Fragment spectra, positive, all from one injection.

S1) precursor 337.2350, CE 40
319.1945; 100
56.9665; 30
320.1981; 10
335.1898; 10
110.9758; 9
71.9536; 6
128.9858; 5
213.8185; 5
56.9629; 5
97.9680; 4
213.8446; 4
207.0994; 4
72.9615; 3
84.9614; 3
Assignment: Tentative composition C18H34NaO4+. The call may need more than this one scan. The spectrum may be mixed. Eluted at 8.3 min.

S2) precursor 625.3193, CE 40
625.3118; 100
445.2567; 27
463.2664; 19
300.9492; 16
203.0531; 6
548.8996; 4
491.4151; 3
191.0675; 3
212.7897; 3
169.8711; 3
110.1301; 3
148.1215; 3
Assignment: Mass differences fit C6H10O5 to 463.2664, C6H12O6 to 445.2567. Eluted at 8.3 min.

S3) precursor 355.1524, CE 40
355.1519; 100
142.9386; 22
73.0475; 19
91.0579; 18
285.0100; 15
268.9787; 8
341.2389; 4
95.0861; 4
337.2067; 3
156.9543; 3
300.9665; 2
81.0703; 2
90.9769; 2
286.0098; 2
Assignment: Likely siloxane background ion. The spectrum may be mixed. Eluted at 8.3 min.

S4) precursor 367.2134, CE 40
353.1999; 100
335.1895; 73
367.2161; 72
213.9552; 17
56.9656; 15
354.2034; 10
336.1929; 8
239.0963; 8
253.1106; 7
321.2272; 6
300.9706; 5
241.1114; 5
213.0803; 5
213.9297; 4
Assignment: Not annotated. The spectrum may be mixed. Eluted at 8.3 min.

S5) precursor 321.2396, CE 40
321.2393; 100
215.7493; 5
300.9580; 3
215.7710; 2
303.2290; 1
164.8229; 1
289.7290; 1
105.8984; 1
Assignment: Ion formula C18H34NaO3+; adduct and structure open. This ion alone may not settle the call. Eluted at 8.3 min.

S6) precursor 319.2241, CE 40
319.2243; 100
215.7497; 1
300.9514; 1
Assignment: Ion formula C18H32NaO3+; adduct and structure open. This ion alone may not settle the call. Eluted at 8.3 min.

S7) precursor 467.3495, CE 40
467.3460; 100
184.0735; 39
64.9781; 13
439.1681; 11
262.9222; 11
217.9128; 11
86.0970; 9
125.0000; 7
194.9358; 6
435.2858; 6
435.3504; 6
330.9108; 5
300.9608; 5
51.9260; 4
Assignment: Small ions: 86.0970 C5H12N+. The spectrum may be mixed. Eluted at 8.4 min.

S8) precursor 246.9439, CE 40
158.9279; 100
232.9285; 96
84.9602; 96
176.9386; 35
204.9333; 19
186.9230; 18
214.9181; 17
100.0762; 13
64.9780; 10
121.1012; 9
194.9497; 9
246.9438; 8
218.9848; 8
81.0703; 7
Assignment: Likely inorganic or metal-containing ion. Eluted at 8.4 min.

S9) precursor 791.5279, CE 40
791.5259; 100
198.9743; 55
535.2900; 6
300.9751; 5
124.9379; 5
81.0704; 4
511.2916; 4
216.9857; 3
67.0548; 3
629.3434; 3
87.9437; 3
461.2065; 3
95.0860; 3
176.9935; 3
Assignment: Small ions: 95.0860 C7H11+, 81.0704 C6H9+, 67.0548 C5H7+. Eluted at 8.4 min.

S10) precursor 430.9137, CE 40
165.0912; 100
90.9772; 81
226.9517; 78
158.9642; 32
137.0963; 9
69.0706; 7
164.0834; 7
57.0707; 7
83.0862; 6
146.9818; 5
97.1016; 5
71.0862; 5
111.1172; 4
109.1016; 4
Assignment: Probably not a sample metabolite as such: salt cluster ion, C6O6F9Na4+. The spectrum may be mixed. Eluted at 8.4 min.

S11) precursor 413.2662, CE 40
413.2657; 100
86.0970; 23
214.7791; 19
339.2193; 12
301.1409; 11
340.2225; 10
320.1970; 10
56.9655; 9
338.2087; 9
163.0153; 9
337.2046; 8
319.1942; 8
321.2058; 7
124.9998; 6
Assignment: Small ions: 86.0970 C5H12N+. The spectrum may be mixed. Eluted at 8.4 min.

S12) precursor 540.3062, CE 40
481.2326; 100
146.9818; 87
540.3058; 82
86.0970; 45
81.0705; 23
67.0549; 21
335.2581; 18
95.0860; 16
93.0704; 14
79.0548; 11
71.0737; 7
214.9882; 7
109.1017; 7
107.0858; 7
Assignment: Tentatively the lipid LPC 18:3 (C26H48NO7P, [M+Na]+). Eluted at 8.4 min.
Peak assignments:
- 67.0549 C5H7+
- 79.0548 C6H7+
- 81.0705 C6H9+
- 86.0970 C5H12N+
- 93.0704 C7H9+
- 95.0860 C7H11+
- 107.0858 C8H11+
- 109.1017 C8H13+
- 146.9818 C2H5NaO4P+
- 335.2581 C21H35O3+
- 481.2326 C23H39NaO7P+ (loss of C3H9N)
- 540.3058 precursor

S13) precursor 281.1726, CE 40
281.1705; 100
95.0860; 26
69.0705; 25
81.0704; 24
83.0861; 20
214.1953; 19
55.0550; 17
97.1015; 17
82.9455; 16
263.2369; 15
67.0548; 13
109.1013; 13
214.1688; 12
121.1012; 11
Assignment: Small ions: 109.1013 C8H13+, 97.1015 C7H13+, 95.0860 C7H11+, 83.0861 C6H11+, 81.0704 C6H9+, 69.0705 C5H9+, 67.0548 C5H7+, 55.0550 C4H7+. The spectrum may be mixed. Eluted at 8.4 min.

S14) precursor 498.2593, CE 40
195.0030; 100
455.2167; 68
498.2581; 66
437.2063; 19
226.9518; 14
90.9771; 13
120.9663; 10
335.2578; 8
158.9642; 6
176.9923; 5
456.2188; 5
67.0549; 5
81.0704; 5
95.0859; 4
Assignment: Probably LPE 18:3, C23H42NO7P, as [M+Na]+. Eluted at 8.4 min.
Peak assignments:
- 67.0549 C5H7+
- 81.0704 C6H9+
- 95.0859 C7H11+
- 176.9923 C3H7NaO5P+
- 195.0030 C3H9NaO6P+
- 437.2063 C21H35NaO6P+ (loss of C2H7NO)
- 455.2167 C21H37NaO7P+ (loss of C2H5N)
- 498.2581 precursor

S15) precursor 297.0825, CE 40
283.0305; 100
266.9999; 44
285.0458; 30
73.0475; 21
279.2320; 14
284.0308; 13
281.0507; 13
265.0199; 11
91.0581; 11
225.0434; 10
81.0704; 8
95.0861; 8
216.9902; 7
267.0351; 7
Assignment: Small ions: 95.0861 C7H11+, 81.0704 C6H9+. The spectrum may be mixed. Eluted at 8.4 min.

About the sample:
Organism: Triticum aestivum
MS platform: Thermo Q Exactive HF-X Orbitrap
Strain: Zhoumai 22
Extract: 80% methanol
Material: grain
Method: positive polarity, C18
Sample: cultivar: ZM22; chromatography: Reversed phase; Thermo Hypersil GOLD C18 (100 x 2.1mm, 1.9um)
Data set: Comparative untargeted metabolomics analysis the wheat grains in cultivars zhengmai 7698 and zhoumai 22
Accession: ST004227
